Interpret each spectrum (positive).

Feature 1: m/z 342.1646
342.163	100	precursor
340.192	10
340.138	14
335.847	12
335.170	32
325.157	8
323.137	12
322.140	11
306.671	6
271.150	21	C14H23O5+ loss of CHN3O
245.118	11
244.131	8
228.087	7	C10H14NO5+
227.103	72
199.107	44	C9H15N2O3+
193.089	7
189.087	8	C7H13N2O4+
181.108	9
175.117	7
173.092	12	C7H13N2O3+
147.116	10	C11H15+
143.080	9	C6H11N2O2+
136.073	16	C8H10NO+
129.099	12
116.068	10
110.071	10	C5H8N3+
86.096	8	C5H12N+
84.082	9	C5H10N+
Annotation: Ion C15H24N3O6+, likely [M+H]+ of C15H23N3O6; structure open. This scan alone may not settle the call. Estimated probability 0.90. tR 1.6 min.
Structure candidates for C15H23N3O6 [M+H]+, most likely first: Pro-Glu-Pro, O=C(O)CCC(NC(=O)C1CCCN1)C(=O)N1CCCC1C(=O)O, p=0.20; something else, p=0.80

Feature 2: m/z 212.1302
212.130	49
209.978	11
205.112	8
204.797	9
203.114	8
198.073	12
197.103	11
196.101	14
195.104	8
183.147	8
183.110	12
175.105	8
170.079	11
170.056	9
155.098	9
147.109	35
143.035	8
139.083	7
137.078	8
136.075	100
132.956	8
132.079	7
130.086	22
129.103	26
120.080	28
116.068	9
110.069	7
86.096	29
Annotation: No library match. Formula: undetermined. Low-mass fragments fit 130.086 C6H12NO2+. tR 1.6 min.

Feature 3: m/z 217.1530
217.153	100	precursor
209.108	5
201.128	3
200.127	55	C10H18NO3+ loss of NH3
199.075	10
198.080	3
195.018	4
193.132	3
185.163	3
173.983	7
159.086	3
155.972	3
154.119	14
150.967	2
147.110	5
132.079	5	C9H10N+ loss of CH11NO3
130.089	3
129.099	5
120.080	5	C8H10N+ loss of C2H11NO3
118.084	3
116.070	3	C5H10NO2+
100.076	4	C5H10NO+
98.977	2
86.096	8	C5H12N+
84.082	9	C5H10N+
Annotation: Ion C10H21N2O3+, likely [M+H]+ of C10H20N2O3; structure open. Estimated probability 0.79. tR 1.6 min.

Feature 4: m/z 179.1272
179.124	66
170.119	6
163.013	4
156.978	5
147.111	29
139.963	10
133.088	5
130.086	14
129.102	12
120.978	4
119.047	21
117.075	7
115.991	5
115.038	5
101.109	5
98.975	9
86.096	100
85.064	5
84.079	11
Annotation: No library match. Formula: undetermined. Low-mass fragments fit 86.096 C5H12N+, 84.079 C5H10N+. Commonly read as 86.096 (leucine or isoleucine immonium), though other structures fit. tR 1.6 min.

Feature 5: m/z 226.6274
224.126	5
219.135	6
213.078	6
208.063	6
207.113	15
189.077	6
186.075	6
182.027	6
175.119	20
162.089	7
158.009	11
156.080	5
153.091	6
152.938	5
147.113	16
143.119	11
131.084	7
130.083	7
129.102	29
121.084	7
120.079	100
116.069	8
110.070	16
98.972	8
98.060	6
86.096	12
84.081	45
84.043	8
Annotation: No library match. Formula: undetermined. tR 1.6 min.

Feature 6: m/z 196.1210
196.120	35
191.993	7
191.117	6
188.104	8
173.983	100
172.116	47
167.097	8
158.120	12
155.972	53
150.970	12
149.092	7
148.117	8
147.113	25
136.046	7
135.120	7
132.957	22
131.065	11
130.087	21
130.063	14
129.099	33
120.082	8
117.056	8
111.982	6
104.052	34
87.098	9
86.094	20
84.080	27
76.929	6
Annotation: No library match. Formula: undetermined. Low-mass fragments fit 130.087 C6H12NO2+. tR 1.6 min.

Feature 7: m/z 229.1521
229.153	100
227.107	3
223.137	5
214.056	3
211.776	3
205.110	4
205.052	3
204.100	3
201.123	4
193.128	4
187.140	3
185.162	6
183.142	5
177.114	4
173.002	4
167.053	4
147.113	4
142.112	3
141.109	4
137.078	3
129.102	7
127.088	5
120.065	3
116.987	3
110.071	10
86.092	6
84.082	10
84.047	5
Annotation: Ion formula probably C11H21N2O3+. This scan alone may not settle the call. tR 1.6 min.

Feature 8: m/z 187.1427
187.143	73	precursor
175.111	5
159.115	4
147.111	45	C6H15N2O2+ loss of C3H4
131.094	5
130.087	25
129.102	13	C6H13N2O+ loss of C3H6O
116.985	20
116.073	4
98.974	13
86.096	100	C5H12N+
86.057	6
84.081	20	C5H10N+
Annotation: Ion C9H19N2O2+, likely [M+H]+ of C9H18N2O2; structure open. This scan alone may not settle the call. Estimated probability 0.71. tR 1.6 min.

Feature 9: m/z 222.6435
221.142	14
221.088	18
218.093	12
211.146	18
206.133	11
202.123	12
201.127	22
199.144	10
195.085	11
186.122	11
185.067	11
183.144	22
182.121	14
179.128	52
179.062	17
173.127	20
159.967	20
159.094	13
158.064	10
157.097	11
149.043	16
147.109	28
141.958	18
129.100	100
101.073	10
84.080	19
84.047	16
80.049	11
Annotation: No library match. Formula: undetermined. tR 1.6 min.

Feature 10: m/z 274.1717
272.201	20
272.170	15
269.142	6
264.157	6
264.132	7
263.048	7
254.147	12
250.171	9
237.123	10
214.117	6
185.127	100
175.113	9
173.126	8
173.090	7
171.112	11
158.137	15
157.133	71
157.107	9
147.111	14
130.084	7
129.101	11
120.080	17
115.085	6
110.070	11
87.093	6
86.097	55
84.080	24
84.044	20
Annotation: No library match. Formula: undetermined. Low-mass fragments fit 86.097 C5H12N+. Commonly read as 86.097 (leucine or isoleucine immonium), though other structures fit. tR 1.6 min.

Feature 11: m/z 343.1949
343.195	80	precursor
341.693	5
341.151	7
325.193	9
306.674	6
271.152	21
258.148	6
245.130	16
244.127	100	C10H18N3O4+ loss of C5H9NO
227.101	12	C10H15N2O4+
215.139	7	C10H19N2O3+
213.157	13	C11H21N2O2+
197.126	16	C10H17N2O2+
191.084	6
187.142	12	C9H19N2O2+
185.163	11	C10H21N2O+
181.095	6	C9H13N2O2+
169.132	11	C9H17N2O+
169.096	7	C8H13N2O2+
147.111	6	C6H15N2O2+
147.076	22	C5H11N2O3+
143.078	7
133.059	7	C4H9N2O3+
130.049	10	C5H8NO3+
116.070	7	C5H10NO2+
115.086	11	C5H11N2O+
86.097	10	C5H12N+
84.081	7	C5H10N+
Annotation: [M+H]+ of C15H26N4O5; a weak lead is Val-Pro-Gln, CC(C)C(N)C(=O)N1CCCC1C(=O)NC(CCC(N)=O)C(=O)O or something close to it. Estimated probability 0.63. tR 1.6 min.
Structure candidates for C15H26N4O5 [M+H]+, most likely first: Val-Pro-Gln, CC(C)C(N)C(=O)N1CCCC1C(=O)NC(CCC(N)=O)C(=O)O, p=0.63; something else, p=0.37

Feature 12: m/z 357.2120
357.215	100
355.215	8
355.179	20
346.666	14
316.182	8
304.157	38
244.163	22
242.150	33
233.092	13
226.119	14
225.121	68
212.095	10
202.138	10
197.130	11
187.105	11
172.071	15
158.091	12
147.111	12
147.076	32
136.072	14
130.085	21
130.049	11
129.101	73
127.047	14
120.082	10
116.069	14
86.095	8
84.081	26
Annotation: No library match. Formula: undetermined. Low-mass fragments fit 116.069 C5H10NO2+, 86.095 C5H12N+, 84.081 C5H10N+. Commonly read as 84.081 (lysine or pipecolate immonium), though other structures fit. tR 1.6 min.

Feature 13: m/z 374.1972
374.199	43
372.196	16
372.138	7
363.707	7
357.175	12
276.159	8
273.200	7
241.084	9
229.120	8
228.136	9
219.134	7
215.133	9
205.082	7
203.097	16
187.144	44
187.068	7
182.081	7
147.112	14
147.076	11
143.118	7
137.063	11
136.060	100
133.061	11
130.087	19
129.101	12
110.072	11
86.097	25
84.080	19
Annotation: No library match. Formula: undetermined. Low-mass fragments fit 130.087 C6H12NO2+, 86.097 C5H12N+, 84.080 C5H10N+. Commonly read as 86.097 (leucine or isoleucine immonium), 84.080 (lysine or pipecolate immonium), though other structures fit. tR 1.7 min.

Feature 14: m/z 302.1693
302.168	88	precursor
300.185	42
296.153	13
286.176	15
231.096	13	C9H15N2O5+ loss of C4H9N
229.117	16	C10H17N2O4+ loss of C3H7NO
217.115	14	C9H17N2O4+ loss of C4H7NO
215.137	82	C10H19N2O3+ loss of C3H5NO2
203.100	13	C8H15N2O4+ loss of C5H9NO
201.125	16
187.144	24	C9H19N2O2+
187.106	20	C8H15N2O3+
186.089	16	C12H12NO+
185.125	47	C9H17N2O2+
175.115	28
170.058	14	C11H8NO+
157.131	29	C8H17N2O+
157.098	24
155.081	18	C7H11N2O2+
146.059	13	C9H8NO+
143.116	21	C7H15N2O+
129.101	45	C6H13N2O+
120.067	20
116.069	40	C5H10NO2+
110.069	14	C5H8N3+
86.095	100	C5H12N+
84.080	13	C5H10N+
84.045	21	C4H6NO+
Annotation: Ion C13H24N3O5+, likely [M+H]+ of C13H23N3O5; structure open. Estimated probability 0.83. tR 1.7 min.

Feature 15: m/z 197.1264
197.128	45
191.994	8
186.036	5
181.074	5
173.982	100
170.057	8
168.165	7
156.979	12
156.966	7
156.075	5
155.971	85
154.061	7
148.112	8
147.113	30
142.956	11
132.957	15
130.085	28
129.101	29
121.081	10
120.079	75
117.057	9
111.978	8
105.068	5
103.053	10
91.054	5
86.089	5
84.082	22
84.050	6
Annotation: Ion formula probably C10H17N2O2+. This scan alone may not settle the call. tR 1.7 min.

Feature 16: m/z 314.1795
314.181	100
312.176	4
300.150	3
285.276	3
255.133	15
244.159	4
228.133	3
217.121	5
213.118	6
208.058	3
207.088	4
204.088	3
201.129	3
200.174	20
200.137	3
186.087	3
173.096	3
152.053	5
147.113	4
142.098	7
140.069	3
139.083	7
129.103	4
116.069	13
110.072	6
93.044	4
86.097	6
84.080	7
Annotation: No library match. Formula: undetermined. Low-mass fragments fit 116.069 C5H10NO2+, 86.097 C5H12N+, 84.080 C5H10N+. Commonly read as 86.097 (leucine or isoleucine immonium), 84.080 (lysine or pipecolate immonium), though other structures fit. tR 1.7 min.

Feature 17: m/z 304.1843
304.181	39	precursor
302.172	26
296.829	15
286.147	22
248.105	14
240.126	12
219.128	13
215.137	70	C10H19N2O3+ loss of C3H7NO2
203.139	15	C9H19N2O3+
191.103	16	C7H15N2O4+
187.142	46	C9H19N2O2+
185.127	48	C9H17N2O2+
173.090	37	C7H13N2O3+
157.135	42
155.082	23	C7H11N2O2+
152.058	63
147.110	27
147.076	13	C5H11N2O3+
144.069	16
136.062	20
132.098	15
130.086	21	C6H12NO2+
129.101	19	C6H13N2O+
120.063	20
116.071	43	C5H10NO2+
110.070	18	C5H8N3+
86.096	100	C5H12N+
84.044	27	C4H6NO+
Annotation: Ion formula probably C13H26N3O5+. This scan alone may not settle the call. Estimated probability 0.72. tR 1.7 min.
Structure candidates for C13H25N3O5 [M+H]+, most likely first: Ala-Leu-Thr, CC(C)CC(NC(=O)C(C)N)C(=O)NC(C(=O)O)C(C)O, p=0.08; Ala-Ile-Thr, CCC(C)C(NC(=O)C(C)N)C(=O)NC(C(=O)O)C(C)O, p=0.04; something else, p=0.88

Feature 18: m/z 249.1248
249.125	100	precursor
244.162	11
227.105	4
214.873	4
205.107	4
204.100	6
201.122	27	C9H17N2O3+ loss of CH4S
192.082	7
190.093	8
185.168	6
167.089	4
158.098	15	C8H16NS+ loss of C2H5NO3
157.131	9	C8H17N2O+ loss of C2H4O2S
156.076	8
136.077	15	C5H14NOS+
135.081	6
132.102	5	C6H14NO2+
130.112	4
130.084	10
129.102	19	C6H13N2O+
120.079	13	C8H10N+
119.045	4	C3H7N2O3+
118.086	6	C5H12NO2+
117.056	5
110.073	6
104.051	94	C4H10NS+
86.096	18	C5H12N+
84.080	11	C5H10N+
Annotation: [M+H]+ of C10H20N2O3S; a weak lead is met-val, CSCCC(N)C(=O)NC(C(=O)O)C(C)C or something close to it. Estimated probability 0.58. tR 1.7 min.
Structure candidates for C10H20N2O3S [M+H]+, most likely first: met-val, CSCCC(N)C(=O)NC(C(=O)O)C(C)C, p=0.20; something else, p=0.80

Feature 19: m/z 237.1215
237.118	34
229.179	4
220.121	5
219.121	20
209.106	4
195.114	7
190.088	9
173.982	4
158.091	5
157.129	5
142.085	15	C7H12NO2+ loss of C5H5NO
141.099	8
130.085	9	C6H12NO2+
130.054	6
129.102	15	C6H13N2O+
121.084	13
121.045	4
121.030	4
120.080	100	C8H10N+
116.069	8	C5H10NO2+
110.073	11
101.069	6	C4H9N2O+
87.054	4	C3H7N2O+
86.095	19	C5H12N+
85.040	7	C3H5N2O+
84.080	7	C5H10N+
Annotation: Ion formula probably C12H17N2O3+. Class: Carboxylic acids and derivatives. Estimated probability 0.55. tR 1.7 min.

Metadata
Species: Mus musculus
Instrument: maXis
Preparation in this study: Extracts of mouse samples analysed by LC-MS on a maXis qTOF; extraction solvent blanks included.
Run details: genotype: wild type; model: MUP-uPA
Data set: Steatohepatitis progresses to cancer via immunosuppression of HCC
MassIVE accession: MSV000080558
